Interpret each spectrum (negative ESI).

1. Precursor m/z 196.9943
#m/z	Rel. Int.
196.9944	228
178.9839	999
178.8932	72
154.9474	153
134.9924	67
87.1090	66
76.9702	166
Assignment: Reads as inorganic or metal-containing ion. This scan alone may not settle the call. Confidence 0.78. The spectrum may be mixed. Elutes at 9.4 min. CE 40.

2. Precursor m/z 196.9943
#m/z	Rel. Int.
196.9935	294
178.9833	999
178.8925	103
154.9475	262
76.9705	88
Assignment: Reads as inorganic or metal-containing ion. Confidence 0.80. The spectrum may be mixed. Elutes at 8.9 min. CE 40.

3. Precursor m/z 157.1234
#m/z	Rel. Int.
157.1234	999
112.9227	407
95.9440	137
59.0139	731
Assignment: Likely formula C9H18O2 ([M-H]-, ion C9H17O2-). Confidence 0.78. The spectrum may be mixed. Elutes at 8.5 min. CE 40.
Annotated peaks: 157.1234: precursor; 59.0139: C2H3O2- (C7H14 lost)
Structure candidates for C9H18O2 [M-H]-, most likely first: Heptyl acetate, CCCCCCCOC(C)=O, p=0.28; none of these, p=0.72

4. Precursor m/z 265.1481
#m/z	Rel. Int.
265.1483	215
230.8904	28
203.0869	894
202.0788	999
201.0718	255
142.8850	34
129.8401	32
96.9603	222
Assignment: Ion formula C12H25O4S-; adduct and structure open. Some main peaks are unassigned, so the spectrum may be mixed. Elutes at 8.7 min. CE 40.

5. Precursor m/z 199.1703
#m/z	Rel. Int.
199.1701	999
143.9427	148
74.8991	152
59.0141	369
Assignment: Likely formula C12H24O2 ([M-H]-, ion C12H23O2-). Confidence 0.78. The spectrum may be mixed. Elutes at 9.3 min. CE 40.
Annotated peaks: 199.1701: precursor; 59.0141: C2H3O2-
Structure candidates for C12H24O2 [M-H]-, most likely first: Decyl acetate, CCCCCCCCCCOC(C)=O, p=0.28; 7-methylnonyl acetate, CCC(C)CCCCCCOC(C)=O, p=0.04; none of these, p=0.68

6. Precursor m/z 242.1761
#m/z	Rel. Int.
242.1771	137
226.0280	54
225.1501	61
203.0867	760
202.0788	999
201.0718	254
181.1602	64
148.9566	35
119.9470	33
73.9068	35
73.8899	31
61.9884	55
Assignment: Ion formula probably C13H24NO3-. The call may need more than this one scan. Some main peaks are unassigned, so the spectrum may be mixed. Elutes at 9.5 min. CE 40.

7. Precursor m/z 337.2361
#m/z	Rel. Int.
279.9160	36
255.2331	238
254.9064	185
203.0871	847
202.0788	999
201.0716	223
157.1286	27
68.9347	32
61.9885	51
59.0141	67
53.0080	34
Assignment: Ion formula probably C20H33O4-. Some main peaks are unassigned, so the spectrum may be mixed. Elutes at 9.5 min. CE 40.

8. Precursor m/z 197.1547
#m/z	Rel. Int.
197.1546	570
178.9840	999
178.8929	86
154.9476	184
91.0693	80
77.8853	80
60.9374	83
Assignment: Ion formula probably C12H21O2-. Some main peaks are unassigned, so the spectrum may be mixed. The spectrum may be mixed. Elutes at 9.0 min. CE 40.

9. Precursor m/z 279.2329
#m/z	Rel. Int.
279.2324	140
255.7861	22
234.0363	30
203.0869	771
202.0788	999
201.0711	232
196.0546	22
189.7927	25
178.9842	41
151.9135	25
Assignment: Ion formula probably C18H31O2-. Some main peaks are unassigned, so the spectrum may be mixed. Elutes at 9.5 min. CE 40.

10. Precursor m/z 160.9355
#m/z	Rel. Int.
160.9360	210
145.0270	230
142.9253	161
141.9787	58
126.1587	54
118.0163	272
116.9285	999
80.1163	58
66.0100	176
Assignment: Reads as inorganic or metal-containing ion. Confidence 0.80. Elutes at 9.3 min. CE 40.

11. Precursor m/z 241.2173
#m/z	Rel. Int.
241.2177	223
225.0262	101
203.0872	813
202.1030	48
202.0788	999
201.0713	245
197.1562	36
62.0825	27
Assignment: Ion formula C15H29O2-; adduct and structure open. Some main peaks are unassigned, so the spectrum may be mixed. The spectrum may be mixed. Elutes at 8.5 min. CE 40.

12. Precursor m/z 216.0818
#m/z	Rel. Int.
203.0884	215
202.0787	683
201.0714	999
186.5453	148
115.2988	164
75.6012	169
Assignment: Likely formula C16H11N ([M-H]-, ion C16H10N-). Elutes at 9.6 min. CE 40.

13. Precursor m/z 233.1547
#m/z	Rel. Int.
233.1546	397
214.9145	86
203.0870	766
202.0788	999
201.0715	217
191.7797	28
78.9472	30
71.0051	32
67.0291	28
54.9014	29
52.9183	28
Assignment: Ion formula probably C15H21O2-. Some main peaks are unassigned, so the spectrum may be mixed. Elutes at 9.2 min. CE 40.

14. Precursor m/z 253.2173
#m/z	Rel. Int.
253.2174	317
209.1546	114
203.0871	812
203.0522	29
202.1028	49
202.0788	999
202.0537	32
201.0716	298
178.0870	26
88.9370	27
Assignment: Likely formula C16H30O2 ([M-H]-, ion C16H29O2-). Some main peaks are unassigned, so the spectrum may be mixed. Elutes at 8.5 min. CE 40.

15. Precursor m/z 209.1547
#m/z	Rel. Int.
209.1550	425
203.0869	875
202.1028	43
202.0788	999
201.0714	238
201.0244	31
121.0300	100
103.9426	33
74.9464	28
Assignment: Ion formula C13H21O2-; adduct and structure open. May be an in-source fragment. Some main peaks are unassigned, so the spectrum may be mixed. Elutes at 9.2 min. CE 40.

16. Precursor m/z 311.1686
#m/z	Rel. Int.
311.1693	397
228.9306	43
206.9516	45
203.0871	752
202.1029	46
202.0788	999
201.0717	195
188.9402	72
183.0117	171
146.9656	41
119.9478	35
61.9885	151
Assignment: Ion formula probably C17H27O3S-. Some main peaks are unassigned, so the spectrum may be mixed. The spectrum may be mixed. Elutes at 9.1 min. CE 40.

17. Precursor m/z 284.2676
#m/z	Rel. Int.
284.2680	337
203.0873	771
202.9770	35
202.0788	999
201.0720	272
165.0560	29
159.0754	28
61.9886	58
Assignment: Ion formula C18H35O2-; adduct and structure open. The selected precursor is its M+1 isotope peak. Elutes at 8.6 min. CE 40.

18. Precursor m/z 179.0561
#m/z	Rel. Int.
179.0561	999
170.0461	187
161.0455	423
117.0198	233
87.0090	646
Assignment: Tentatively myo-Inositol, OC1C(O)C(O)C(O)C(O)C1O or a related isomer (C6H12O6, [M-H]-). Confidence 0.52. Elutes at 9.4 min. CE 30.
Annotated peaks: 179.0561: precursor; 161.0455: C6H9O5- (H2O lost); 117.0198: C4H5O4- (C2H6O2 lost); 87.0090: C3H3O3- (C3H8O3 lost)
Structure candidates for C6H12O6 [M-H]-, most likely first: myo-Inositol, OC1C(O)C(O)C(O)C(O)C1O, p=0.36; none of these, p=0.64

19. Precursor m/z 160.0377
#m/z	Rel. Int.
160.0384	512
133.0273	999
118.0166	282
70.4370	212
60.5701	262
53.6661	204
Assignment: Likely formula C5H3N7 ([M-H]-, ion C5H2N7-). Confidence 0.97. Elutes at 9.5 min. CE 40.
Structure candidates for C5H3N7 [M-H]-, most likely first: N#CNc1nc(N)nc(C#N)n1 (in silico), p=0.13; [4-(cyanoamino)-1,3,5-triazin-2-yl]cyanamide, N#CNc1ncnc(NC#N)n1, p=0.06; N#Cc1nnc2ncnn2c1N, p=0.04; N#Cc1nc(-n2cnnc2)n[nH]1 (in silico), p=0.03; none of these, p=0.74

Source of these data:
Mass spectrometer: Thermo Orbitrap Exploris 120
Preparation in this study: Cells extracted with cold 80% methanol, sonicated, dried and reconstituted. HILIC (Z-HILIC) LC with Orbitrap Exploris 120, negative ESI, full scan m/z 70-1050 at 120000 resolution, data-dependent MS2.
Run type: pooled QC
Run details: material: Tumor cells; chromatography: HILIC; Atlantis Premier BEH Z-HILIC Column (2.1 × 100 mm, 1.7 μm)
Project: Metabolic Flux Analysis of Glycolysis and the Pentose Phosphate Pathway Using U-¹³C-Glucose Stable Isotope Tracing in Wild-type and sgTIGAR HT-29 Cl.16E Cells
